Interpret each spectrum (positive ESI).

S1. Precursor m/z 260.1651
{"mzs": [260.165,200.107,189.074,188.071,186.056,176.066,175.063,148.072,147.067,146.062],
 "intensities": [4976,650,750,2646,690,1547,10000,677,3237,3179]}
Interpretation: Likely formula C16H21NO2 ([M+H]+, ion C16H22NO2+). This scan alone may not settle the call. (p = 0.89). RT = 9.1 min.
Peak assignments: m/z 188.071 C11H10NO2+ (loss of C5H12); m/z 200.107 C13H14NO+ (loss of C3H8O); m/z 260.165 precursor
Possible structures for C16H21NO2 [M+H]+ (probability): 2-heptyl-3-hydroxy-4(1H)-Quinolone, CCCCCCCc1nc2ccccc2c(O)c1O 0.18; something else 0.82

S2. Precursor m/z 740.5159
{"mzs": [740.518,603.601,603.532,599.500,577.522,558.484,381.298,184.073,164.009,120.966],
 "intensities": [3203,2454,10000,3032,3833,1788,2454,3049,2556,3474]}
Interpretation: Ion formula probably C41H75NO8P+. This scan alone may not settle the call. (p = 0.63). RT = 9.3 min.
Peak assignments: m/z 184.073 C5H15NO4P+; m/z 381.298 C23H41O4+; m/z 577.522 C37H69O4+; m/z 599.500 C39H67O4+; m/z 603.532 C39H71O4+; m/z 740.518 precursor

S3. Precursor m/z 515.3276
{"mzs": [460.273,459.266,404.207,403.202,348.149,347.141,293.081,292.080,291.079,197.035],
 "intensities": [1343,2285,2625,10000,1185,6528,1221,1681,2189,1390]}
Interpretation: Likely formula C31H47O4P ([M+H]+, ion C31H48O4P+). (p = 0.82). RT = 9.5 min.
Peak assignments: m/z 197.035 C9H10O3P+; m/z 291.079 C15H16O4P+; m/z 347.141 C19H24O4P+; m/z 403.202 C23H32O4P+; m/z 459.266 C27H40O4P+ (loss of C4H8)
Possible structures for C31H47O4P [M+H]+ (probability): CC(=O)CP(=O)(Oc1ccc(C(C)(C)C)cc1C(C)(C)C)Oc1ccc(C(C)(C)C)cc1C(C)(C)C (in silico) 0.06; CC(C)(C)c1cc2c(c(C(C)(C)C)c1)OP(=O)(O)Oc1c(cc(C(C)(C)C)cc1C(C)(C)C)CCC2 0.06; something else 0.88

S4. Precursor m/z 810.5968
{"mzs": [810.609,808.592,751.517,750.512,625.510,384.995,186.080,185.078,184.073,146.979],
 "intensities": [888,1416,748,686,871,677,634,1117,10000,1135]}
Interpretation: Likely formula C46H84NO8P ([M+H]+, ion C46H85NO8P+). (p = 0.81). RT = 9.7 min.
Peak assignments: m/z 184.073 C5H15NO4P+; m/z 810.609 precursor

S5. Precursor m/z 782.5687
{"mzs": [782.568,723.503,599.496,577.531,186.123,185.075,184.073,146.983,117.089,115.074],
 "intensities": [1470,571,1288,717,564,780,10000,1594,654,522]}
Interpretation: Likely formula C44H80NO8P ([M+H]+, ion C44H81NO8P+). Likely class: Glycerophospholipids. (p = 0.90). RT = 9.8 min.
Peak assignments: m/z 146.983 C4H4O4P+; m/z 184.073 C5H15NO4P+; m/z 782.568 precursor

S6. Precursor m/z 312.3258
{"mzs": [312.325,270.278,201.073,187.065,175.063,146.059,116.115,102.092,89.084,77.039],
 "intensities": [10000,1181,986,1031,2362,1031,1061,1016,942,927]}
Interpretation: Ion formula probably C20H42NO+. This scan alone may not settle the call. RT = 9.9 min

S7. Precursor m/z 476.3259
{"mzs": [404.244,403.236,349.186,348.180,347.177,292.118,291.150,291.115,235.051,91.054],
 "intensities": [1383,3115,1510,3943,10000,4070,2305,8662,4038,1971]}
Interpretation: Ion formula probably C30H42N3O2+. (p = 0.66). RT = 9.9 min.
Peak assignments: m/z 91.054 C7H7+; m/z 291.115 C18H15N2O2+; m/z 291.150 C19H19N2O+; m/z 347.177 C22H23N2O2+; m/z 403.236 C26H31N2O2+ (loss of C4H11N)

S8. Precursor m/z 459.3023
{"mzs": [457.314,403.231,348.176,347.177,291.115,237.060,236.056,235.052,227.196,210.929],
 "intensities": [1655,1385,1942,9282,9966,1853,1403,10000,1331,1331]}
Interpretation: Ion formula probably C30H39N2O2+. Another ion of the same compound would help confirm this. (p = 0.80). RT = 9.9 min.
Peak assignments: m/z 291.115 C18H15N2O2+; m/z 347.177 C22H23N2O2+

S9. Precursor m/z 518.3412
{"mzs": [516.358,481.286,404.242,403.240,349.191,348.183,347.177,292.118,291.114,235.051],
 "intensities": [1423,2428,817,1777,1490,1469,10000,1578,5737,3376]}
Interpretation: Likely formula C30H45O4P ([M+NH4]+, ion C30H49NO4P+). (p = 0.74). RT = 9.9 min.
Peak assignments: m/z 235.051 C12H12O3P+; m/z 291.114 C16H20O3P+; m/z 347.177 C20H28O3P+; m/z 349.191 C20H30O3P+; m/z 403.240 C24H36O3P+
Possible structures for C30H45O4P [M+NH4]+ (probability): CC(=O)OP(Oc1ccc(C(C)(C)C)cc1C(C)(C)C)Oc1ccc(C(C)(C)C)cc1C(C)(C)C (in silico) 0.20; something else 0.80

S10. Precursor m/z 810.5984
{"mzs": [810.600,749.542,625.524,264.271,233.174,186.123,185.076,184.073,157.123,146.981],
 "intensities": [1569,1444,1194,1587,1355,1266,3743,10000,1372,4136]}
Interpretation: Probably PC 38:4, C46H84NO8P, as [M+H]+. (p = 0.74). RT = 10.0 min.
Peak assignments: m/z 157.123 C9H17O2+; m/z 184.073 C5H15NO4P+; m/z 233.174 C12H25O4+; m/z 264.271 C18H34N+; m/z 625.524 C41H69O4+; m/z 810.600 precursor

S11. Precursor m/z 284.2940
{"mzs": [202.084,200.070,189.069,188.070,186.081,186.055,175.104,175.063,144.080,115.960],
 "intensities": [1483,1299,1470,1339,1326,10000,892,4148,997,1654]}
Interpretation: Ion formula probably C18H38NO+. This scan alone may not settle the call. Much of the strong signal is not assigned to this ion. RT = 10.0 min

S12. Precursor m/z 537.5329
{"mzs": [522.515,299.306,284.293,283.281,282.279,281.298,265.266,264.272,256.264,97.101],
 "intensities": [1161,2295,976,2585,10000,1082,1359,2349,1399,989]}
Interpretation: Ion formula probably C34H69N2O2+. This scan alone may not settle the call. (p = 0.69). RT = 10.1 min.
Peak assignments: m/z 97.101 C7H13+; m/z 256.264 C16H34NO+; m/z 265.266 C17H33N2+; m/z 282.279 C18H36NO+; m/z 284.293 C18H38NO+; m/z 299.306 C18H39N2O+
Possible structures for C34H68N2O2 [M+H]+ (probability): N-[2-(hexadecanoylamino)ethyl]hexadecanamide, CCCCCCCCCCCCCCCC(=O)NCCNC(=O)CCCCCCCCCCCCCCC 0.13; something else 0.87

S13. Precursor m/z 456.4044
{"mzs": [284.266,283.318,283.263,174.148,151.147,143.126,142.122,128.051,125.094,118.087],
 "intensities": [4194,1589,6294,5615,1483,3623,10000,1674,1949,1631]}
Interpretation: Ion formula probably C27H54NO4+. (p = 0.78). RT = 10.2 min.
Peak assignments: m/z 118.087 C5H12NO2+; m/z 142.122 C8H16NO+; m/z 174.148 C9H20NO2+; m/z 283.263 C18H35O2+

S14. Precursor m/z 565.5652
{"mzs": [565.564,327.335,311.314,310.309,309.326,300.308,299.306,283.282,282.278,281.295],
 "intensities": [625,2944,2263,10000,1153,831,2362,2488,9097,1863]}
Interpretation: Likely N-[2-(hexadecanoylamino)ethyl]octadecanamide, CCCCCCCCCCCCCCCCCC(=O)NCCNC(=O)CCCCCCCCCCCCCCC or a close isomer (C36H72N2O2, [M+H]+). (p = 0.72). RT = 10.3 min.
Peak assignments: m/z 281.295 C18H37N2+; m/z 282.278 C18H36NO+; m/z 299.306 C18H39N2O+; m/z 309.326 C20H41N2+; m/z 310.309 C20H40NO+; m/z 327.335 C20H43N2O+; m/z 565.564 precursor
Possible structures for C36H72N2O2 [M+H]+ (probability): N-[2-(hexadecanoylamino)ethyl]octadecanamide, CCCCCCCCCCCCCCCCCC(=O)NCCNC(=O)CCCCCCCCCCCCCCC 0.72; something else 0.28

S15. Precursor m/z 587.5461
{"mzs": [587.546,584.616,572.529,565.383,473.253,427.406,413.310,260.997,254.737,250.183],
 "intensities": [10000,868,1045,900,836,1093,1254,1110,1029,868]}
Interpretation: The ion is C36H72N2NaO2+. Another ion of the same compound would help confirm this. RT = 10.3 min

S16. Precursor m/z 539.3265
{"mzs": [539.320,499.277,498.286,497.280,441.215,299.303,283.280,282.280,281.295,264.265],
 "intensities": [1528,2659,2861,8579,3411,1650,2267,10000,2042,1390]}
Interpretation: Ion formula probably C31H49NaO4P+. Another ion of the same compound would help confirm this. RT = 10.3 min

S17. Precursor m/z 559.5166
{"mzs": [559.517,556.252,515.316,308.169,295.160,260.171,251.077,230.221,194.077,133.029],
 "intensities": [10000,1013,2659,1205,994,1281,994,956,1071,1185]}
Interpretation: Ion formula probably C34H68N2NaO2+. Another ion of the same compound would help confirm this. RT = 10.4 min

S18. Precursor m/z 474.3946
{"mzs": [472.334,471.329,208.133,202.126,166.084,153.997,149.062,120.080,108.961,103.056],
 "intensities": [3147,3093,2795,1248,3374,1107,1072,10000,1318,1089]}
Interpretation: Likely formula C30H51NO3 ([M+H]+, ion C30H52NO3+). Much of the strong signal is not assigned to this ion. RT = 10.4 min

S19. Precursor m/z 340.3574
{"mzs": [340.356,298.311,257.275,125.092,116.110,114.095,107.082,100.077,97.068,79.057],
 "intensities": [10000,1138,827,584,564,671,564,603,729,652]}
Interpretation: Ion formula probably C22H46NO+. RT = 10.7 min

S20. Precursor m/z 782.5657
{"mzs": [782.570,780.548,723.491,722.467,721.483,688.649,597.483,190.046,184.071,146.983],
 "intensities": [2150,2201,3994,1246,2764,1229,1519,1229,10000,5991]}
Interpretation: Ion formula probably C42H82NNaO8P+. Likely class: Glycerophospholipids. (p = 0.85). RT = 10.8 min.
Peak assignments: m/z 146.983 C2H5NaO4P+; m/z 723.491 C39H73NaO8P+ (loss of C3H9N); m/z 782.570 precursor

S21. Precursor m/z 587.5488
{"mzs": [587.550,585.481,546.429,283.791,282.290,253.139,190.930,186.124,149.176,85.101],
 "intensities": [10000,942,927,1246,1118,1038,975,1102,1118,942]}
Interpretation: Ion formula probably C36H72N2NaO2+. Another ion of the same compound would help confirm this. RT = 10.8 min

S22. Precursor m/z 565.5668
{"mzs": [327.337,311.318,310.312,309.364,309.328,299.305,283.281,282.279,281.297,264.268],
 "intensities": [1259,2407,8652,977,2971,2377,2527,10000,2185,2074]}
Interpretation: Likely formula C36H72N2O2 ([M+H]+, ion C36H73N2O2+). (p = 0.78). RT = 10.8 min.
Peak assignments: m/z 264.268 C18H34N+; m/z 281.297 C18H37N2+; m/z 282.279 C18H36NO+; m/z 299.305 C18H39N2O+; m/z 309.328 C20H41N2+; m/z 310.312 C20H40NO+; m/z 327.337 C20H43N2O+
Possible structures for C36H72N2O2 [M+H]+ (probability): N-[2-(hexadecanoylamino)ethyl]octadecanamide, CCCCCCCCCCCCCCCCCC(=O)NCCNC(=O)CCCCCCCCCCCCCCC 0.20; N-[4-(hexadecanoylamino)butyl]hexadecanamide, CCCCCCCCCCCCCCCC(=O)NCCCCNC(=O)CCCCCCCCCCCCCCC 0.11; something else 0.69

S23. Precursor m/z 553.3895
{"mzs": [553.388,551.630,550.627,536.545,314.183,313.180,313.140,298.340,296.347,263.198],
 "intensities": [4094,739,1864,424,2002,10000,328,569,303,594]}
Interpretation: Ion formula probably C30H58NaO5S+. (p = 0.59). RT = 10.9 min.
Peak assignments: m/z 313.180 C15H30NaO3S+; m/z 553.388 precursor
Possible structures for C30H58O5S [M+Na]+ (probability): Didodecyl 3,3'-sulphinylbispropionate, CCCCCCCCCCCCOC(=O)CC[S+]([O-])CCC(=O)OCCCCCCCCCCCC 0.48; something else 0.52

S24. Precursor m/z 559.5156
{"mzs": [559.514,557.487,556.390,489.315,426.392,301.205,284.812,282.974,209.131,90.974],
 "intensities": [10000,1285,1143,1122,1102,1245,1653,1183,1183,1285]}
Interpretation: Ion formula probably C34H68N2NaO2+. Another ion of the same compound would help confirm this. RT = 11.0 min

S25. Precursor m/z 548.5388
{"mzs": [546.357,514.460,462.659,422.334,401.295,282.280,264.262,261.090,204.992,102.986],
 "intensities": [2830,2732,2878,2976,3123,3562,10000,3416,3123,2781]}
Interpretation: The ion is C36H70NO2+. This scan alone may not settle the call. Much of the strong signal is not assigned to this ion. RT = 11.0 min

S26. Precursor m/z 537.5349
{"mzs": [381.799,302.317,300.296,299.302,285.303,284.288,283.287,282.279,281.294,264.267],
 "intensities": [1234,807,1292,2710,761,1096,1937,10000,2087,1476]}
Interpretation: Ion formula probably C34H69N2O2+. (p = 0.67). RT = 11.0 min.
Peak assignments: m/z 264.267 C18H34N+; m/z 281.294 C18H37N2+; m/z 282.279 C18H36NO+
Possible structures for C34H68N2O2 [M+H]+ (probability): N-[2-(hexadecanoylamino)ethyl]hexadecanamide, CCCCCCCCCCCCCCCC(=O)NCCNC(=O)CCCCCCCCCCCCCCC 0.22; 2-hexyl-N-[2-(2-hexyldecanoylamino)ethyl]decanamide, CCCCCCCCC(CCCCCC)C(=O)NCCNC(=O)C(CCCCCC)CCCCCCCC 0.04; something else 0.74

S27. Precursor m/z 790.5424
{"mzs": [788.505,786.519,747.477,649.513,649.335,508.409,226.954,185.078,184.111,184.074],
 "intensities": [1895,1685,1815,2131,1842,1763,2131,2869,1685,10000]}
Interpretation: Ion formula probably C45H77NO8P+. RT = 11.1 min

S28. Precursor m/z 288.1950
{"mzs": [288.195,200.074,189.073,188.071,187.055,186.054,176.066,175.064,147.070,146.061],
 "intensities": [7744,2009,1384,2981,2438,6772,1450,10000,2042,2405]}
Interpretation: The ion is C18H26NO2+. Much of the strong signal is not assigned to this ion. RT = 11.1 min

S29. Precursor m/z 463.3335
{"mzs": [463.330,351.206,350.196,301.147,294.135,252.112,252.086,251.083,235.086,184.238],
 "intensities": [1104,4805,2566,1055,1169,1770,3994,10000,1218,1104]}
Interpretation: Ion formula probably C30H43N2O2+. (p = 0.57). RT = 11.2 min.
Peak assignments: m/z 235.086 C15H11N2O+; m/z 251.083 C15H11N2O2+; m/z 351.206 C22H27N2O2+; m/z 463.330 precursor
Possible structures for C30H42N2O2 [M+H]+ (probability): 1,4-bis(2-ethylhexylamino)anthracene-9,10-dione, CCCCC(CC)CNc1ccc(NCC(CC)CCCC)c2c1C(=O)c1ccccc1C2=O 0.20; 1,4-bis(octylamino)anthracene-9,10-dione, CCCCCCCCNc1ccc(NCCCCCCCC)c2c1C(=O)c1ccccc1C2=O 0.09; 1-(2-ethylhexylamino)-4-(octylamino)anthracene-9,10-dione, CCCCCCCCNc1ccc(NCC(CC)CCCC)c2c1C(=O)c1ccccc1C2=O 0.05; 1,5-bis(octylamino)anthracene-9,10-dione, CCCCCCCCNc1cccc2c1C(=O)c1cccc(NCCCCCCCC)c1C2=O 0.04; something else 0.62

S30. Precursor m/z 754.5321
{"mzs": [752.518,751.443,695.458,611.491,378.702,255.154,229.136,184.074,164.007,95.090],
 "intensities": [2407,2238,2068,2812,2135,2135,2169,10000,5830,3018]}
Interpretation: Ion formula probably C40H78NNaO8P+. Another ion of the same compound would help confirm this. (p = 0.52). RT = 11.3 min.
Peak assignments: m/z 164.007 C2H8NNaO4P+; m/z 695.458 C37H69NaO8P+ (loss of C3H9N)

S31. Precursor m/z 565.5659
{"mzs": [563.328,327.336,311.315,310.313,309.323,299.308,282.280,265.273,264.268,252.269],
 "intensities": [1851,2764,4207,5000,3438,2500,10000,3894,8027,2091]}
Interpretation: Ion formula probably C36H73N2O2+. This scan alone may not settle the call. Much of the strong signal is not assigned to this ion. RT = 11.4 min

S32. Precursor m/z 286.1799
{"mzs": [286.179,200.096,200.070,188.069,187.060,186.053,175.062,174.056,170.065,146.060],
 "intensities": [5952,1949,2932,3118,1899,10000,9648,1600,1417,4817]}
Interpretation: Likely formula C18H23NO2 ([M+H]+, ion C18H24NO2+). This scan alone may not settle the call. (p = 0.73). RT = 11.5 min.
Peak assignments: m/z 146.060 C9H8NO+; m/z 174.056 C10H8NO2+; m/z 188.069 C11H10NO2+ (loss of C7H14); m/z 200.070 C12H10NO2+ (loss of C6H14); m/z 286.179 precursor

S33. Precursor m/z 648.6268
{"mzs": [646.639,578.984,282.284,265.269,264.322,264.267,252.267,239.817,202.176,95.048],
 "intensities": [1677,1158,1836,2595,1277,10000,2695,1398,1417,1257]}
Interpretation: Probably Cer 42:2;O2, C42H81NO3, as [M+H]+. Much of the strong signal is not assigned to this ion. RT = 11.5 min

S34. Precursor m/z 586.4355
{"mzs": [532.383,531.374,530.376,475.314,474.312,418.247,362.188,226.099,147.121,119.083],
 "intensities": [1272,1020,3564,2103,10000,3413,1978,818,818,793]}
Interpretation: Ion formula probably C38H56N3O2+. (p = 0.56). RT = 11.7 min.
Peak assignments: m/z 119.083 C4H11N2O2+; m/z 362.188 C22H24N3O2+; m/z 418.247 C26H32N3O2+; m/z 474.312 C30H40N3O2+; m/z 530.376 C34H48N3O2+ (loss of C4H8)

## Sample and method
Study organism: Homo sapiens
Acquired on: maXis
Study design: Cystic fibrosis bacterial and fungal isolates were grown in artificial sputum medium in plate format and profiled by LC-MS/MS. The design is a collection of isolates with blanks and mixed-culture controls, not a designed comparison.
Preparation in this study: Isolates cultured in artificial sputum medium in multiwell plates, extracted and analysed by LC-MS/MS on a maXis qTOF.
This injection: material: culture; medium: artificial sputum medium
Project: CF Strains ASM Media
Repository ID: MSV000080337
